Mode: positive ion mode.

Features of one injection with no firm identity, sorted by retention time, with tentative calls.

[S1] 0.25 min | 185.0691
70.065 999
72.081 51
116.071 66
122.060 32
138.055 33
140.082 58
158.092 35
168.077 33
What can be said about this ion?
Small ions: 116.071 C5H10NO2+, 72.081 C4H10N+, 70.065 C4H8N+. Possible markers: 70.065 (proline immonium). No confident formula. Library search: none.

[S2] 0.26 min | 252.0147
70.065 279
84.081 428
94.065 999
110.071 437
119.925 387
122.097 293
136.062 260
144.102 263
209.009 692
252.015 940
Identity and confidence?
Losses from the precursor: HNCO to 209.009. No confident formula. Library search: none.

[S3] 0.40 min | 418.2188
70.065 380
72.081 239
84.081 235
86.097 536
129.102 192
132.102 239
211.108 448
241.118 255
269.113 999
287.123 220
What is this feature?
Small ions: 132.102 C6H14NO2+, 129.102 C6H13N2O+, 86.097 C5H12N+, 84.081 C5H10N+, 72.081 C4H10N+, 70.065 C4H8N+. Possible markers: 86.097 (leucine or isoleucine immonium), 84.081 (lysine or pipecolate immonium), 70.065 (proline immonium). Formula candidates: C18H32N3O8+ (97% of fragment height). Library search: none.

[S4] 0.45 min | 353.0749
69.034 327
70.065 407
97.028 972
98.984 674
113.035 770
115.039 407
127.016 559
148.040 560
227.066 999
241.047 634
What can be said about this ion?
Best ion formula, uncertain: C11H18N2O9P+.
Candidates, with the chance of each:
  nicotinate mononucleotide, O=C([O-])c1ccc[n+](C2OC(COP(=O)(O)O)C(O)C2O)c1 as [M+NH4]+ (22%)
  CCOP(=O)(O)OC1C(CO)OC(n2ccc(=O)[nH]c2=O)C1O as [M+H]+ (5%)
  CCOP1(O)(O)OC2C(CO)OC(n3ccc(=O)[nH]c3=O)C2O1 as [M+H]+ (3%)
  something else (70%)
Peak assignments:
  241.047 = C7H14O7P+ loss of C4H4N2O2
  227.066 = C9H11N2O5+ loss of C2H7O4P
  148.040 = C8H6NO2+
  127.016 = C2H8O4P+
  115.039 = C5H7O3+
  113.035 = C4H5N2O2+
  98.984 = H4O4P+
  97.028 = C5H5O2+
  70.065 = C4H8N+
  69.034 = C4H5O+

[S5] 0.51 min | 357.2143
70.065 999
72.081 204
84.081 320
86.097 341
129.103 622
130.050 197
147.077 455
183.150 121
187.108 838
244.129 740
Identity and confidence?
[M+H]+ of C16H28N4O5; a weak lead is Ile-Pro-Gln, CCC(C)C(N)C(=O)N1CCCC1C(=O)NC(CCC(N)=O)C(=O)O or something close to it.
Candidates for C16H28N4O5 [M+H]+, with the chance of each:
  Leu-Pro-Gln, CC(C)CC(N)C(=O)N1CCCC1C(=O)NC(CCC(N)=O)C(=O)O (15%)
  Ile-Pro-Gln, CCC(C)C(N)C(=O)N1CCCC1C(=O)NC(CCC(N)=O)C(=O)O (12%)
  something else (73%)
Peak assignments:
  244.129 = C10H18N3O4+ loss of C6H11NO
  187.108 = C8H15N2O3+ loss of C8H14N2O2
  183.150 = C10H19N2O+ loss of C6H10N2O4
  147.077 = C5H11N2O3+
  130.050 = C5H8NO3+
  129.103 = C6H13N2O+
  86.097 = C5H12N+
  84.081 = C5H10N+
  72.081 = C4H10N+
  70.065 = C4H8N+

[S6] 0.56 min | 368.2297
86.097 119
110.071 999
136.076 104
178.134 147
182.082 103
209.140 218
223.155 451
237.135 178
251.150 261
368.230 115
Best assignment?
[M+H]+ of C17H29N5O4; a weak lead is CC(C)CC(N)C(=O)NC(Cc1cnc[nH]1)C(=O)NC(C(=O)O)C(C)C or something close to it.
Peak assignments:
  368.230 = C17H30N5O4+ (precursor)
  251.150 = C12H19N4O2+ loss of C5H11NO2
  237.135 = C11H17N4O2+ loss of C6H13NO2
  223.155 = C11H19N4O+ loss of C6H11NO3
  209.140 = C10H17N4O+ loss of C7H13NO3
  182.082 = C9H12NO3+ loss of C8H18N4O
  178.134 = C10H16N3+ loss of C7H14N2O4
  136.076 = C8H10NO+
  110.071 = C5H8N3+
  86.097 = C5H12N+

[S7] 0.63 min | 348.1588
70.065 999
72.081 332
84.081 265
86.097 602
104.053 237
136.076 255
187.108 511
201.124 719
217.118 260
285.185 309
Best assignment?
Best ion formula, uncertain: C14H26N3O5S+.
Candidates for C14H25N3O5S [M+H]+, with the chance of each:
  Met-Pro-Thr, CSCCC(N)C(=O)N1CCCC1C(=O)NC(C(=O)O)C(C)O (21%)
  Pro-Thr-Met, CSCCC(NC(=O)C(NC(=O)C1CCCN1)C(C)O)C(=O)O (9%)
  Thr-Pro-Met, CSCCC(NC(=O)C1CCCN1C(=O)C(N)C(C)O)C(=O)O (4%)
  something else (66%)
Peak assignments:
  217.118 = C9H17N2O4+ loss of C5H9NOS
  201.124 = C9H17N2O3+ loss of C5H9NO2S
  187.108 = C8H15N2O3+ loss of C6H11NO2S
  136.076 = C8H10NO+
  104.053 = C4H10NS+
  86.097 = C5H12N+
  84.081 = C5H10N+
  72.081 = C4H10N+
  70.065 = C4H8N+

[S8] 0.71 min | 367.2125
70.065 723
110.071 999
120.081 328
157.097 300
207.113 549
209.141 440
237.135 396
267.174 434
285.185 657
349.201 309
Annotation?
Losses from the precursor: H2O to 349.201. Formula candidates: C21H27N4O2+ (77% of fragment height). The first would be C21H26N4O2 as [M+H]+. If C21H27N4O2+: assigned ions: 285.185 C19H25O2+, 267.174 C19H23O+, 237.135 C11H17N4O2+, 209.141 C10H17N4O+, 207.113 C11H15N2O2+, 157.097 C7H13N2O2+, 120.081 C8H10N+, 110.071 C5H8N3+, 70.065 C4H8N+. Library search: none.

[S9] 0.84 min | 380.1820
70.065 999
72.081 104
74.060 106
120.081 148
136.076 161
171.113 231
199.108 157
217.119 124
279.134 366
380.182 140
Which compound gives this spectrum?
[M+H]+ of C18H25N3O6; a weak lead is Thr-Pro-Tyr, CC(O)C(N)C(=O)N1CCCC1C(=O)NC(Cc1ccc(O)cc1)C(=O)O or something close to it.
Candidates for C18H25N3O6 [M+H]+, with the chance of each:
  Thr-Pro-Tyr, CC(O)C(N)C(=O)N1CCCC1C(=O)NC(Cc1ccc(O)cc1)C(=O)O (51%)
  something else (49%)
Peak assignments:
  380.182 = C18H26N3O6+ (precursor)
  279.134 = C14H19N2O4+ loss of C4H7NO2
  217.119 = C9H17N2O4+ loss of C9H9NO2
  199.108 = C9H15N2O3+ loss of C9H11NO3
  171.113 = C8H15N2O2+
  136.076 = C8H10NO+
  120.081 = C8H10N+
  74.060 = C3H8NO+
  72.081 = C4H10N+
  70.065 = C4H8N+

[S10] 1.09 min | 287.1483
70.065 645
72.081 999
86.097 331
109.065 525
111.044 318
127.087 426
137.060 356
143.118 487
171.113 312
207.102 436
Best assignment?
Small ions: 171.113 C8H15N2O2+, 143.118 C7H15N2O+, 137.060 C8H9O2+, 127.087 C6H11N2O+, 111.044 C6H7O2+, 109.065 C7H9O+, 86.097 C5H12N+, 72.081 C4H10N+, 70.065 C4H8N+. Possible markers: 86.097 (leucine or isoleucine immonium), 70.065 (proline immonium). No confident formula. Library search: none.

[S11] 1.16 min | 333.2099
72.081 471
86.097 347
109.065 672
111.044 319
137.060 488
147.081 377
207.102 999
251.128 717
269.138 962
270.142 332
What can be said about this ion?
Small ions: 111.044 C6H7O2+, 109.065 C7H9O+, 86.097 C5H12N+, 72.081 C4H10N+. Possible markers: 86.097 (leucine or isoleucine immonium). No confident formula. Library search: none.

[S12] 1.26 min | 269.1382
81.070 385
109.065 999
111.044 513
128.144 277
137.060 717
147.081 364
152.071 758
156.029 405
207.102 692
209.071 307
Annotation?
Small ions: 137.060 C8H9O2+, 111.044 C6H7O2+, 109.065 C7H9O+, 81.070 C6H9+. No confident formula. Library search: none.

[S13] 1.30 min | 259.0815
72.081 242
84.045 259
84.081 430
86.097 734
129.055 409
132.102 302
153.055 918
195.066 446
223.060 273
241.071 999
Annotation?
Losses from the precursor: H2O to 241.071, 2 H2O to 223.060, CH2O2 + H2O to 195.066. Small ions: 153.055 C8H9O3+, 129.055 C6H9O3+, 84.081 C5H10N+, 84.045 C4H6NO+, 72.081 C4H10N+. Possible markers: 84.081 (lysine or pipecolate immonium), 84.045 (glutamate or glutamine fragment). No confident formula. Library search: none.

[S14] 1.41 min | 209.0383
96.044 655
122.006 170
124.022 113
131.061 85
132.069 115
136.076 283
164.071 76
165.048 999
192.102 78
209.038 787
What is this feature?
Losses from the precursor: CO2 to 165.048. Formula candidates: C9H9N2O2S+ (60% of fragment height). The first would be C9H8N2O2S as [M+H]+. If C9H9N2O2S+: fragment formulas: 165.048 C8H9N2S+, 131.061 C8H7N2+, 124.022 C6H6NS+, 122.006 C6H4NS+, 96.044 C5H6NO+. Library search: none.

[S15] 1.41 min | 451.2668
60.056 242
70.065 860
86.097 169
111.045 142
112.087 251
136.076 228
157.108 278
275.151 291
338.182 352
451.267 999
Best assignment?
[M+H]+ of C21H34N6O5; a weak lead is Arg-Tyr-Ile, CCC(C)C(NC(=O)C(Cc1ccc(O)cc1)NC(=O)C(N)CCCN=C(N)N)C(=O)O or something close to it. Likely class: Polypeptides.
Peak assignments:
  451.267 = C21H35N6O5+ (precursor)
  338.182 = C15H24N5O4+ loss of C6H11NO
  275.151 = C14H19N4O2+ loss of C7H16N2O3
  157.108 = C6H13N4O+
  136.076 = C8H10NO+
  112.087 = C5H10N3+
  111.045 = C6H7O2+
  86.097 = C5H12N+
  70.065 = C4H8N+

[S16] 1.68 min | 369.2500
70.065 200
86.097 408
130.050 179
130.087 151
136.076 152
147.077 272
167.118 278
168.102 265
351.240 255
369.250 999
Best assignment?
Best ion formula, uncertain: C18H33N4O4+.
Peak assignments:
  369.250 = C18H33N4O4+ (precursor)
  351.240 = C18H31N4O3+ loss of H2O
  168.102 = C9H14NO2+
  167.118 = C9H15N2O+
  147.077 = C5H11N2O3+
  136.076 = C8H10NO+
  130.087 = C6H12NO2+
  130.050 = C5H8NO3+
  86.097 = C5H12N+
  70.065 = C4H8N+

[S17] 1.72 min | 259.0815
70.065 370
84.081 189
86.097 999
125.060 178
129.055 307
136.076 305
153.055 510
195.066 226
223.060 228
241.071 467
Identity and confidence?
Losses from the precursor: H2O to 241.071, 2 H2O to 223.060, CH2O2 + H2O to 195.066. Small ions: 153.055 C8H9O3+, 136.076 C8H10NO+, 129.055 C6H9O3+, 125.060 C7H9O2+, 84.081 C5H10N+, 70.065 C4H8N+. Possible markers: 136.076 (tyrosine immonium), 84.081 (lysine or pipecolate immonium), 70.065 (proline immonium). No confident formula. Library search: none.

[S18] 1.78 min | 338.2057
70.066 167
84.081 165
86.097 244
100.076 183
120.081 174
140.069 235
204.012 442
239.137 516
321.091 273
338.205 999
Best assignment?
[M+Na]+ of C15H29N3O4; a weak lead is CC(C)C(N)C(=O)NC(C(=O)NC(C(=O)O)C(C)C)C(C)C or something close to it. Another ion of the same compound would help confirm this.
Peak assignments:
  338.205 = C15H29N3NaO4+ (precursor)
  239.137 = C10H20N2NaO3+ loss of C5H9NO
  140.069 = C5H11NNaO2+ loss of C10H18N2O2
  120.081 = C8H10N+
  100.076 = C5H10NO+
  86.097 = C5H12N+
  84.081 = C5H10N+
  70.066 = C4H8N+

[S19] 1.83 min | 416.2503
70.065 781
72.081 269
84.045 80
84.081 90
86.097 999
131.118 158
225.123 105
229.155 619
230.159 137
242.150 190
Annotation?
Best ion formula, uncertain: C18H34N5O6+.
Peak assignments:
  242.150 = C11H20N3O3+ loss of C7H14N2O3
  229.155 = C11H21N2O3+ loss of C7H13N3O3
  225.123 = C11H17N2O3+ loss of C7H17N3O3
  131.118 = C6H15N2O+
  86.097 = C5H12N+
  84.081 = C5H10N+
  84.045 = C4H6NO+
  72.081 = C4H10N+
  70.065 = C4H8N+

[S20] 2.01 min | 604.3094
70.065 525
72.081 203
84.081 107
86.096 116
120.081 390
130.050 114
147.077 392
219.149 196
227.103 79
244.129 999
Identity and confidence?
Best ion formula, uncertain: C28H42N7O8+.
Candidates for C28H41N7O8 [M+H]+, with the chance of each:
  CCC(C)C(NC(=O)CNC(=O)C(Cc1ccccc1)NC(N)=O)C(=O)N1CCCC1C(=O)NC(CCC(N)=O)C(=O)O (in silico) (10%)
  something else (90%)
Peak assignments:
  244.129 = C10H18N3O4+
  227.103 = C10H15N2O4+
  219.149 = C13H19N2O+
  147.077 = C5H11N2O3+
  130.050 = C5H8NO3+
  120.081 = C8H10N+
  86.096 = C5H12N+
  84.081 = C5H10N+
  72.081 = C4H10N+
  70.065 = C4H8N+

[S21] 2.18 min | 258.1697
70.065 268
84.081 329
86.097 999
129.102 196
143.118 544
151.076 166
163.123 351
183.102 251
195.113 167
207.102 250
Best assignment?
Best ion formula, uncertain: C13H24NO4+.
Peak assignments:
  183.102 = C10H15O3+ loss of C3H9NO
  86.097 = C5H12N+ loss of C8H12O4
  84.081 = C5H10N+ loss of C8H14O4
  70.065 = C4H8N+ loss of C9H16O4

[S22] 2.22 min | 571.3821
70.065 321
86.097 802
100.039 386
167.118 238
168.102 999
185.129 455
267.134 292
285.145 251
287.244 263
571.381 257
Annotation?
Likely NCCCCCNC(=O)CCC(=O)NCCCCCNC(=O)CCC(=O)NCCCCCNC(=O)CCC(=O)O (C27H50N6O7, [M+H]+). Likely class: Fatty Acyls.
Candidates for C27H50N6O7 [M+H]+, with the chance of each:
  NCCCCCNC(=O)CCC(=O)NCCCCCNC(=O)CCC(=O)NCCCCCNC(=O)CCC(=O)O (72%)
  something else (28%)
Peak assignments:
  571.381 = C27H51N6O7+ (precursor)
  287.244 = C14H31N4O2+ (*NCCCCCNC(=O)CCC(=O)NCCCCCN)
  285.145 = C13H21N2O5+ (*C(=O)CCC(=O)NCCCCCNC(=O)CCC(=O)O)
  267.134 = C13H19N2O4+
  185.129 = C9H17N2O2+ (*C(=O)CCC(=O)NCCCCCN)
  168.102 = C9H14NO2+
  167.118 = C9H15N2O+
  100.039 = C4H6NO2+
  86.097 = C5H12N+ (*CCCCCN)
  70.065 = C4H8N+

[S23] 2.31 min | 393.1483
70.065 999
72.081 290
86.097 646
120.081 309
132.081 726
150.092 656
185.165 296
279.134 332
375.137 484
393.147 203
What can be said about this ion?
Losses from the precursor: H2O to 375.137. Small ions: 150.092 C9H12NO+, 132.081 C9H10N+, 120.081 C8H10N+, 86.097 C5H12N+, 72.081 C4H10N+, 70.065 C4H8N+. Possible markers: 120.081 (phenylalanine immonium), 86.097 (leucine or isoleucine immonium), 70.065 (proline immonium). Formula candidates: C19H25N2O5S+ (94% of fragment height). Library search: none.

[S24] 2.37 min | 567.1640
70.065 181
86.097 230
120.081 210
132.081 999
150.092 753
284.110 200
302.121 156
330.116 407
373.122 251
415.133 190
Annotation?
Small ions: 150.092 C9H12NO+, 132.081 C9H10N+, 120.081 C8H10N+, 86.097 C5H12N+, 70.065 C4H8N+. Possible markers: 120.081 (phenylalanine immonium), 86.097 (leucine or isoleucine immonium), 70.065 (proline immonium). No confident formula. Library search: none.

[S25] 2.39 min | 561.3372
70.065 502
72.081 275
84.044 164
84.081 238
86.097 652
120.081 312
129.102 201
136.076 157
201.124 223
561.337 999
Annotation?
Likely formula C26H46N6O6 ([M+Na]+, ion C26H46N6NaO6+). Another ion of the same compound would help confirm this.
Peak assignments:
  561.337 = C26H46N6NaO6+ (precursor)
  201.124 = C9H17N2O3+
  136.076 = C8H10NO+
  129.102 = C6H13N2O+
  120.081 = C8H10N+
  86.097 = C5H12N+
  84.081 = C5H10N+
  84.044 = C4H6NO+
  72.081 = C4H10N+
  70.065 = C4H8N+

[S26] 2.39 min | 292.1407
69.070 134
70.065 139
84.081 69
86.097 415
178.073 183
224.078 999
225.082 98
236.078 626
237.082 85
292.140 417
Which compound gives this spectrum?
Losses from the precursor: C4H8 to 236.078, C5H8 to 224.078. Small ions: 86.097 C5H12N+, 84.081 C5H10N+, 70.065 C4H8N+, 69.070 C5H9+. Possible markers: 86.097 (leucine or isoleucine immonium). No confident formula. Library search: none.

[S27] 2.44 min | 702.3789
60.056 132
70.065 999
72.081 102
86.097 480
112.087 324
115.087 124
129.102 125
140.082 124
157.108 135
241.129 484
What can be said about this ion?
Small ions: 157.108 C6H13N4O+, 140.082 C6H10N3O+, 129.102 C6H13N2O+, 115.087 C5H11N2O+, 112.087 C5H10N3+, 86.097 C5H12N+, 72.081 C4H10N+, 70.065 C4H8N+. Possible markers: 86.097 (leucine or isoleucine immonium), 70.065 (proline immonium). Formula candidates: C38H49FN7O5+ (100% of fragment height). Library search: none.

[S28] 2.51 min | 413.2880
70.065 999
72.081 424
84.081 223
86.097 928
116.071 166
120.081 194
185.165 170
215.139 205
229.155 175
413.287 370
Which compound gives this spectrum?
Small ions: 120.081 C8H10N+, 116.071 C5H10NO2+, 86.097 C5H12N+, 84.081 C5H10N+, 72.081 C4H10N+, 70.065 C4H8N+. Possible markers: 120.081 (phenylalanine immonium), 86.097 (leucine or isoleucine immonium), 84.081 (lysine or pipecolate immonium). No confident formula. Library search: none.

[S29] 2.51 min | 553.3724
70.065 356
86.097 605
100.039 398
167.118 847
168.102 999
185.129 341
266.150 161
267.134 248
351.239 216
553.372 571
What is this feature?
Likely formula C27H48N6O6 ([M+H]+, ion C27H49N6O6+).
Peak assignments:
  553.372 = C27H49N6O6+ (precursor)
  351.239 = C18H31N4O3+
  267.134 = C13H19N2O4+
  266.150 = C13H20N3O3+
  185.129 = C9H17N2O2+
  168.102 = C9H14NO2+
  167.118 = C9H15N2O+
  100.039 = C4H6NO2+
  86.097 = C5H12N+
  70.065 = C4H8N+

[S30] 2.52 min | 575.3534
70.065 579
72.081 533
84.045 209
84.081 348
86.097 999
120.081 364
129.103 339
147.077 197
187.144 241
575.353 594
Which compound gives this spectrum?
Likely formula C27H48N6O6 ([M+Na]+, ion C27H48N6NaO6+). Another ion of the same compound would help confirm this.
Peak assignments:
  575.353 = C27H48N6NaO6+ (precursor)
  187.144 = C9H19N2O2+
  147.077 = C5H11N2O3+
  129.103 = C6H13N2O+
  120.081 = C8H10N+
  86.097 = C5H12N+
  84.081 = C5H10N+
  84.045 = C4H6NO+
  72.081 = C4H10N+
  70.065 = C4H8N+

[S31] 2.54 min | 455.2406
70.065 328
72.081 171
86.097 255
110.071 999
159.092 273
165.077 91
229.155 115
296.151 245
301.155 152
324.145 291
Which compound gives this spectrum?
Likely formula C23H30N6O4 ([M+H]+, ion C23H31N6O4+).
Candidates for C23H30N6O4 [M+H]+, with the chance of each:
  CCC(C)C(NC(=O)C(Cc1c[nH]c2ccccc12)NC(=O)C(N)Cc1cnc[nH]1)C(=O)O (11%)
  CC(C)CC(NC(=O)C(Cc1c[nH]c2ccccc12)NC(=O)C(N)Cc1cnc[nH]1)C(=O)O (7%)
  something else (82%)
Peak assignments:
  324.145 = C17H18N5O2+ loss of C6H13NO2
  301.155 = C17H21N2O3+ loss of C6H10N4O
  296.151 = C16H18N5O+ loss of C7H13NO3
  229.155 = C11H21N2O3+
  165.077 = C7H9N4O+
  159.092 = C10H11N2+
  110.071 = C5H8N3+
  86.097 = C5H12N+
  72.081 = C4H10N+
  70.065 = C4H8N+

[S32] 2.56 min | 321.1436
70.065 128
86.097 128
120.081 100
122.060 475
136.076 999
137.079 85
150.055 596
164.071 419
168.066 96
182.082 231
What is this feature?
Formula candidates: C16H21N2O5+ (84% of fragment height). The first would be C16H20N2O5 as [M+H]+. If C16H21N2O5+: fragment formulas: 182.082 C9H12NO3+, 168.066 C8H10NO3+, 164.071 C9H10NO2+, 150.055 C8H8NO2+, 136.076 C8H10NO+, 122.060 C7H8NO+, 120.081 C8H10N+, 86.097 C5H12N+, 70.065 C4H8N+. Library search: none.

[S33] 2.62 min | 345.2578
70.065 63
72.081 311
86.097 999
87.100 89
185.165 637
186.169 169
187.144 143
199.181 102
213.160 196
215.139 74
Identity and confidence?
Likely formula C17H33N3O4 ([M+H]+, ion C17H34N3O4+). The selected precursor is its M+1 isotope peak.

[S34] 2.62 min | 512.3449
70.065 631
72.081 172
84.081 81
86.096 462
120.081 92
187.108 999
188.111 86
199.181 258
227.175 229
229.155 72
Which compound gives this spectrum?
Likely formula C25H45N5O6 ([M+H]+, ion C25H46N5O6+). Likely class: Polypeptides.
Peak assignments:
  229.155 = C11H21N2O3+
  227.175 = C12H23N2O2+
  199.181 = C11H23N2O+
  187.108 = C8H15N2O3+
  120.081 = C8H10N+
  86.096 = C5H12N+
  84.081 = C5H10N+
  72.081 = C4H10N+
  70.065 = C4H8N+
